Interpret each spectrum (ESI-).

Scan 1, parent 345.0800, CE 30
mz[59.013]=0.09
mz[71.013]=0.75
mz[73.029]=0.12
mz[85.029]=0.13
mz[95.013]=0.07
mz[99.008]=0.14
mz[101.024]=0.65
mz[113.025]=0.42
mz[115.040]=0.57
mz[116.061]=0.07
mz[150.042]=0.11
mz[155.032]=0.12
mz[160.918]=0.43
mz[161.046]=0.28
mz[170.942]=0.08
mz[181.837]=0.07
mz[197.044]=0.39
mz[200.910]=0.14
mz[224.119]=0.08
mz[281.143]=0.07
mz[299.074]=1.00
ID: By mass alone: 161.046 C6H9O5-, 115.040 C5H7O3-, 113.025 C5H5O3-, 101.024 C4H5O3-, 99.008 C4H3O3-, 95.013 C5H3O2-, 71.013 C3H3O2-. It comes off at 366 s.

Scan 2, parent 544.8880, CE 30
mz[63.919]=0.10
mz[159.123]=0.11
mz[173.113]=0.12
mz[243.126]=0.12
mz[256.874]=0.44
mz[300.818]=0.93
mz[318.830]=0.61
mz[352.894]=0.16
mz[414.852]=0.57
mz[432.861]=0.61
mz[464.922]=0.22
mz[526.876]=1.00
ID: Likely inorganic or metal-containing ion. It comes off at 366 s.

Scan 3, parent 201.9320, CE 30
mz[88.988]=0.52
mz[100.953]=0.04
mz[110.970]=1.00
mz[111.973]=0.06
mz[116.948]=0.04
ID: Likely inorganic or metal-containing ion. The spectrum may be mixed. It comes off at 366 s.

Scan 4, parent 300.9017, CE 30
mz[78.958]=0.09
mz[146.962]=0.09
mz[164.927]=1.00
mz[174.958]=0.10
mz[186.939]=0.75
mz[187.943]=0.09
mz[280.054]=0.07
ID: Likely inorganic or metal-containing ion. It comes off at 367 s.

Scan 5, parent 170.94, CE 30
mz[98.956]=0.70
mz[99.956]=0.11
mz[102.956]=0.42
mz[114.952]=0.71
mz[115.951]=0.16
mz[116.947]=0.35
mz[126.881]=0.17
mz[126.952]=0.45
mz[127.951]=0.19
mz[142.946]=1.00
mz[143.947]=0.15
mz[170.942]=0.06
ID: Likely inorganic or metal-containing ion. It comes off at 368 s.

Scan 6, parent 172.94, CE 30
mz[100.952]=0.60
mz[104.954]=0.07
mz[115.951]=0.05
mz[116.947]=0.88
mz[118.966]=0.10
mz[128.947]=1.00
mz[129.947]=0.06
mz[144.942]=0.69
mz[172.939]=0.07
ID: Likely inorganic or metal-containing ion. It comes off at 369 s.

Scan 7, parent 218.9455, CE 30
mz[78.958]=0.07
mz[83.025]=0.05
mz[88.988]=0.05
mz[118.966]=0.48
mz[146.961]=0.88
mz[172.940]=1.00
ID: Likely inorganic or metal-containing ion. It comes off at 369 s.

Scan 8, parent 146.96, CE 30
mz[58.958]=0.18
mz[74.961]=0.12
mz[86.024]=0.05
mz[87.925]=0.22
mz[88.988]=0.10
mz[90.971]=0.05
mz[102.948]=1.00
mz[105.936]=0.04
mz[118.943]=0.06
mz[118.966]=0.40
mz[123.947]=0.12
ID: Likely inorganic or metal-containing ion. The spectrum may be mixed. It comes off at 369 s.

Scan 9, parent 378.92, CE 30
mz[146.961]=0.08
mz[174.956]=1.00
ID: Likely inorganic or metal-containing ion. It comes off at 370 s.

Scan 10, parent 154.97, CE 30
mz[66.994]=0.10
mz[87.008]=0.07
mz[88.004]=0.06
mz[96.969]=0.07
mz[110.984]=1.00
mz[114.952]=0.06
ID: Likely inorganic or metal-containing ion. It comes off at 370 s.

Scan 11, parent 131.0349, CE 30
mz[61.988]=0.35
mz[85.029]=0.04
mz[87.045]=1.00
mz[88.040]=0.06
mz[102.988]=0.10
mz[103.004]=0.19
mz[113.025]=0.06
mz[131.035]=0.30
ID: By mass alone: 113.025 C5H5O3-, 103.004 C3H3O4-, 87.045 C4H7O2-. It comes off at 371 s.

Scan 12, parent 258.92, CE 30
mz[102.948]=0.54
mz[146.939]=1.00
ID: Likely inorganic or metal-containing ion. It comes off at 373 s.

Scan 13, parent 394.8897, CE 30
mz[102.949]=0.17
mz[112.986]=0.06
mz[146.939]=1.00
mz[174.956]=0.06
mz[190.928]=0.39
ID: Likely inorganic or metal-containing ion. It comes off at 373 s.

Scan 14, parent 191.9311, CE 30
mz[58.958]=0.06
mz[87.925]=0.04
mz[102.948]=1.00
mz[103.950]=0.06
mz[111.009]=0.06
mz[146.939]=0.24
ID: Likely inorganic or metal-containing ion. It comes off at 374 s.

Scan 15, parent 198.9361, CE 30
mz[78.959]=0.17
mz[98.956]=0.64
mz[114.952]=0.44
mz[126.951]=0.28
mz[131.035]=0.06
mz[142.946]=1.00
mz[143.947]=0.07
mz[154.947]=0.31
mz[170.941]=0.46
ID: Likely inorganic or metal-containing ion. It comes off at 374 s.

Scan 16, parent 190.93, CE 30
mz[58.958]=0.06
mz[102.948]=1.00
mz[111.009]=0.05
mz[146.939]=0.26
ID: Likely inorganic or metal-containing ion. It comes off at 375 s.

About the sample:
Source: Zea mays
Mass spectrometer: Thermo Q Exactive Orbitrap
Preparation in this study: Reversed phase LC on ACE Excel 2 C18-PFP column (100 x 2.1 mm, 2 um), Thermo Q Exactive Orbitrap, positive and negative mode.
Study design: Maize plants were grown under different temperature regimes (normal, hot day, hot day and hot night). Developing kernels were sampled at several days after pollination.
Run details: method: negative mode; material: Maize kernel; treatment: control temperature (normal day / normal night); time: 16 days after pollination
Study: 2014 Biotron Experiment Metabolites
